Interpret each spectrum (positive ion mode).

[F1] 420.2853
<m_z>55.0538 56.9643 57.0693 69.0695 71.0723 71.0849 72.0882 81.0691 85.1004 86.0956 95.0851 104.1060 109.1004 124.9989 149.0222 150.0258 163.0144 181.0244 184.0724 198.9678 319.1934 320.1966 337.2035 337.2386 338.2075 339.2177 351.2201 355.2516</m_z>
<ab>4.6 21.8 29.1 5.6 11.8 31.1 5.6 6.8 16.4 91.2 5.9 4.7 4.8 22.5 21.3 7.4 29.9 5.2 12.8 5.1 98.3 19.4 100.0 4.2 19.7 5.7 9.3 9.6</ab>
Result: Low-mass fragments fit 95.0851 C7H11+, 86.0956 C5H12N+, 85.1004 C6H13+, 81.0691 C6H9+, 71.0849 C5H11+, 69.0695 C5H9+, 57.0693 C4H9+. It comes off at 17.5 min.

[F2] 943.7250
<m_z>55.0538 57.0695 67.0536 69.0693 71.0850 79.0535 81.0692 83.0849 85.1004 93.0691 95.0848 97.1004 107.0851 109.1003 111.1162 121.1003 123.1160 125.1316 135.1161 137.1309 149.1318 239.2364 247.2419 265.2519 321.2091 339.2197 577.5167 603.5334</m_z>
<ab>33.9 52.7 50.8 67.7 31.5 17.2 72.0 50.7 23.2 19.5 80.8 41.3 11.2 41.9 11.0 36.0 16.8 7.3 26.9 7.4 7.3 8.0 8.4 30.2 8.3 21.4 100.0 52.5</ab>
<label>"C4H7+" "C4H9+" "C5H7+" "C5H9+" "C5H11+" "C6H7+" "C6H9+" "C6H11+" "C6H13+" "C7H9+" "C7H11+" "C7H13+" "C8H11+" "C8H13+" "C8H15+" "C9H13+" "C9H15+" "C9H17+" "C10H15+" "C10H17+" "C11H17+" "" "" "" "" "" "" ""</label>
Result: Tentative composition C56H100N2O7P+. This ion alone may not settle the call. It comes off at 17.4 min.

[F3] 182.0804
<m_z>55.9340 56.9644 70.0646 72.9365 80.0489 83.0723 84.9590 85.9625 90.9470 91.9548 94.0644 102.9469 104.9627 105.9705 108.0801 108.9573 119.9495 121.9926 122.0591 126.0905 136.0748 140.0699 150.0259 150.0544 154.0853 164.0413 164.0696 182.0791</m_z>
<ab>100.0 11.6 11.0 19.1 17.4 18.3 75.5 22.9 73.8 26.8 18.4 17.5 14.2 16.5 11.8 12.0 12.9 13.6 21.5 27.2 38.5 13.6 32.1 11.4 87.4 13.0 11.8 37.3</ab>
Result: Tentative composition C9H12NO3+. The call may need more than this one scan. Some main peaks are unassigned, so the spectrum may be mixed. It comes off at 17.9 min.

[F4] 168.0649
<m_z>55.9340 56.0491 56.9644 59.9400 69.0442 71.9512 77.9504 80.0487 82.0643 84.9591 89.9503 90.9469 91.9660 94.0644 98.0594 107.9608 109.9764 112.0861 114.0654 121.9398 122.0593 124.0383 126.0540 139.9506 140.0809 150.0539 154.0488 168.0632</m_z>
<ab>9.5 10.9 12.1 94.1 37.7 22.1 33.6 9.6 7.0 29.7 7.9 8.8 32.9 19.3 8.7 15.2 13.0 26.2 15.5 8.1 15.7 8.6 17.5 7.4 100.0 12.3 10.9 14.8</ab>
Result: The ion is C8H10NO3+. This ion alone may not settle the call. Some main peaks are unassigned, so the spectrum may be mixed. It comes off at 17.8 min.

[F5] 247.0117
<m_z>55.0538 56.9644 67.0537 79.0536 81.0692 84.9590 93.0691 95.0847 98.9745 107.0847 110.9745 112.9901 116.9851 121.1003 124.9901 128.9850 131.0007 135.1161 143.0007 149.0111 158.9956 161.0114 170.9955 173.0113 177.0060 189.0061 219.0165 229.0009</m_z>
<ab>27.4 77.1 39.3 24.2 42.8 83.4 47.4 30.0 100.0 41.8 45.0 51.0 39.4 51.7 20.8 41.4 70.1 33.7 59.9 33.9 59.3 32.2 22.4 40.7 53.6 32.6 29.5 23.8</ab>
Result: Reads as calcium adduct ion (CaC7H11O7+). It comes off at 21.8 min.

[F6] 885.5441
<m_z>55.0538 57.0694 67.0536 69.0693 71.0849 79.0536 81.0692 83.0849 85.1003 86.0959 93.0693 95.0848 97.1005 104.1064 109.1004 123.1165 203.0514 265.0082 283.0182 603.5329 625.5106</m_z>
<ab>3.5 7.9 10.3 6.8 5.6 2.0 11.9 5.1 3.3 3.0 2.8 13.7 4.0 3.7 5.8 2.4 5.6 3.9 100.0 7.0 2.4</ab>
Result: The ion is C45H83NaO13P+. It comes off at 17.5 min.

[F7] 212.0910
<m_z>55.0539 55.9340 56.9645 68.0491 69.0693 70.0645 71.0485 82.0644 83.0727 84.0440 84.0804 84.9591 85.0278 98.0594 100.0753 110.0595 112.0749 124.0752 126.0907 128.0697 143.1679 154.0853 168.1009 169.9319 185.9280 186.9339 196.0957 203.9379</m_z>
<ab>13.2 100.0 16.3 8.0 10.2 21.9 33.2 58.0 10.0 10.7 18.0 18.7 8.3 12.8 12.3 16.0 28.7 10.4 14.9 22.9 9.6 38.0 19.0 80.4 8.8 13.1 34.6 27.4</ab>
<label>"C4H7+" "" "" "C4H6N+" "C5H9+" "C4H8N+" "C4H7O+" "C5H8N+" "" "C4H6NO+" "C5H10N+" "" "C4H5O2+" "C5H8NO+" "C5H10NO+" "C6H8NO+" "C6H10NO+" "C7H10NO+" "C7H12NO+" "C6H10NO2+" "" "C8H12NO2+" "C9H14NO2+" "" "" "" "" ""</label>
Result: The ion is C10H14NO4+. It comes off at 18.7 min.

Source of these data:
Acquired on: Orbitrap Fusion Lumos
Method: C18 HSS T3, positive mode
Run type: blank
Dataset: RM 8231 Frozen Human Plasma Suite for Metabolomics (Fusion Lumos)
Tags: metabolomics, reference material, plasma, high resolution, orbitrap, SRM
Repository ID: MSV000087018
